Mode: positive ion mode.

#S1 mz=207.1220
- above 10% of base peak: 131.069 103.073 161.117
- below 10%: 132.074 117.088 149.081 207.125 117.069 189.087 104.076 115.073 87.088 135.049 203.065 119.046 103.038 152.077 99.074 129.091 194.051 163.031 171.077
C9H19O5+; most likely C9H18O5 as [M+H]+. No structure assigned. A better scan would help confirm this. Confidence 0.92. Retention time: 2.2 min.
Fragment ions: 117.069 C9H9+ loss of H10O5; 131.069 C6H11O3+ loss of C3H8O2; 149.081 C6H13O4+ loss of C3H6O; 161.117 C8H17O3+ loss of CH2O2; 207.125 C9H19O5+ precursor
Possible structures for C9H18O5 [M+H]+ (probability): 15% 2-(2-hydroxypropoxy)propyl 2-hydroxypropanoate, CC(O)COC(C)COC(=O)C(C)O; 3% CC(O)COCC(C)OC(=O)C(C)O (in silico); 82% not listed

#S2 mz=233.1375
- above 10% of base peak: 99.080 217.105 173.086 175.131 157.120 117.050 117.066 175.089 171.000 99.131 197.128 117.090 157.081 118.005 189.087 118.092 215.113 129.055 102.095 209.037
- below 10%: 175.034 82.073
Ion formula probably C11H21O5+. Retention time: 3.4 min.

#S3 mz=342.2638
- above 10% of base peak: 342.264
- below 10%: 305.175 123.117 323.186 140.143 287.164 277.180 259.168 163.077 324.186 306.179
Low-mass fragments fit 140.143 C9H18N+, 123.117 C9H15+. Retention time: 3.7 min.

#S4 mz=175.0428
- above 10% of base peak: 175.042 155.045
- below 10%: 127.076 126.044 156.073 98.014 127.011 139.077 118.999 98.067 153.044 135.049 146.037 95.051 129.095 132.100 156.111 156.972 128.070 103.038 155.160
Low-mass fragments fit 103.038 C4H7O3+. Retention time: 2.2 min.

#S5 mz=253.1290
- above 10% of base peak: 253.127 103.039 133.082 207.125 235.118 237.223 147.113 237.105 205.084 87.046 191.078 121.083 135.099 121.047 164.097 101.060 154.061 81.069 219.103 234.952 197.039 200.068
Losses from the precursor: H2O to 235.118. Low-mass fragments fit 103.039 C4H7O3+. Retention time: 1.8 min.

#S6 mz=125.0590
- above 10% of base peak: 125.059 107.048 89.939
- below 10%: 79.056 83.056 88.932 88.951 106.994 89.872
C7H9O2+; most likely C7H8O2 as [M+H]+. No structure assigned. Retention time: 2.1 min.

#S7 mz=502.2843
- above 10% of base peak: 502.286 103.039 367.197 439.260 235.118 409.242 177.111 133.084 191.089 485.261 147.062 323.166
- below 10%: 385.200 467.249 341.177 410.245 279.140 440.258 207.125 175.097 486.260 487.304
Losses from the precursor: H2O + NH3 to 467.249. Low-mass fragments fit 103.039 C4H7O3+. Retention time: 3.3 min.

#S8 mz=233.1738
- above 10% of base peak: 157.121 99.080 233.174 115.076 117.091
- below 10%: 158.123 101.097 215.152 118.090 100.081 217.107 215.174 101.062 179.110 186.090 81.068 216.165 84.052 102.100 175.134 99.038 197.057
Ion formula probably C12H25O4+. Another ion of the same compound would help confirm this. Confidence 0.83. Retention time: 3.7 min.
Fragment ions: 99.080 C6H11O+; 115.076 C6H11O2+; 117.091 C6H13O2+; 157.121 C9H17O2+ loss of C3H8O2; 233.174 C12H25O4+ precursor

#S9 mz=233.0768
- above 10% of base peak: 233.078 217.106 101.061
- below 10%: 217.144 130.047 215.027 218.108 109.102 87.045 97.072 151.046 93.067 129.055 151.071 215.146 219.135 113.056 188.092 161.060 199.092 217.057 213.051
Low-mass fragments fit 129.055 C6H9O3+, 101.061 C5H9O2+, 87.045 C4H7O2+. Retention time: 1.0 min.

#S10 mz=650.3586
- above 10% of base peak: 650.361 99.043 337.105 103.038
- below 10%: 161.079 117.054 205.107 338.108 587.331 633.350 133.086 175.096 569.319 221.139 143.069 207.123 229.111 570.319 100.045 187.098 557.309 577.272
Low-mass fragments fit 117.054 C5H9O3+, 103.038 C4H7O3+. Retention time: 3.2 min.

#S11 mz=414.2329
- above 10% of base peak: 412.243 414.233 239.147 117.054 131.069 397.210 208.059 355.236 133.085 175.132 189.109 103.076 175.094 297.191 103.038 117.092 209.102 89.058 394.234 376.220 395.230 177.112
Ion formula probably C17H36NO10+. Retention time: 3.2 min.

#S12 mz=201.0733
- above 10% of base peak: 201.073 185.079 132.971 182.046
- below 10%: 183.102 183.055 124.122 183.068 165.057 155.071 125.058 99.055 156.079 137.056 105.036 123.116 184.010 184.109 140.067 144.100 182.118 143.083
Losses from the precursor: CH2O2 + H2O to 137.056. Low-mass fragments fit 99.055 C4H7N2O+. Retention time: 0.9 min.

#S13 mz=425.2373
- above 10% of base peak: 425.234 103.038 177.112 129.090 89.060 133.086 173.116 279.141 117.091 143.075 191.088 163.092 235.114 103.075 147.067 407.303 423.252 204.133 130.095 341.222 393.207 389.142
Ion formula probably C19H37O10+. Confidence 0.57. Retention time: 3.4 min.
Fragment ions: 89.060 C4H9O2+; 103.038 C4H7O3+; 103.075 C5H11O2+; 117.091 C6H13O2+; 129.090 C7H13O2+; 133.086 C6H13O3+; 173.116 C9H17O3+; 177.112 C8H17O4+; 425.234 C19H37O10+ precursor
Possible structures for C19H36O10 [M+H]+ (probability): 10% O=C(O)COCCOCCOCCOCCOCCOCCOC1CCCCO1; 5% C=CCOCCOCCOCCOCCOCCOCCOCCOCC(=O)O; 4% CC(C)(C)OC(=O)CCOCCOCCOCCOCCOCCOCC(=O)O; 3% CC(C)(C)OC(=O)COCCOCCOCCOCCOCCOCCC(=O)O; 78% not listed

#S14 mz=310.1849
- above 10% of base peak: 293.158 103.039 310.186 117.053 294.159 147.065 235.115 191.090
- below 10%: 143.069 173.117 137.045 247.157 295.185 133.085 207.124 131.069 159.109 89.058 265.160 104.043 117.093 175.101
Formula candidates: C13H28NO7+ (score 0.74, explains 53%). If right, neutral C13H24O7, [M+NH4]+. If C13H28NO7+: main product ions: 293.158 C13H25O7+, 207.124 C9H19O5+, 173.117 C9H17O3+, 147.065 C6H11O4+, 137.045 C4H9O5+, 133.085 C6H13O3+, 131.069 C6H11O3+, 103.039 C4H7O3+, 89.058 C4H9O2+. Losses from the precursor: NH3 to 293.158. Retention time: 3.0 min.

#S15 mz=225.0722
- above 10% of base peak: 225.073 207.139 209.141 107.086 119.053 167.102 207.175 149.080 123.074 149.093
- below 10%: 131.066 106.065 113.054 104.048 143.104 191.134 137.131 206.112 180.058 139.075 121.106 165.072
Low-mass fragments fit 106.065 C7H8N+. Retention time: 1.6 min.

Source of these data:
MS platform: maXis
Run type: blank
Title: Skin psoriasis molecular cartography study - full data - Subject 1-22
Tags: Skin, Psoriasis
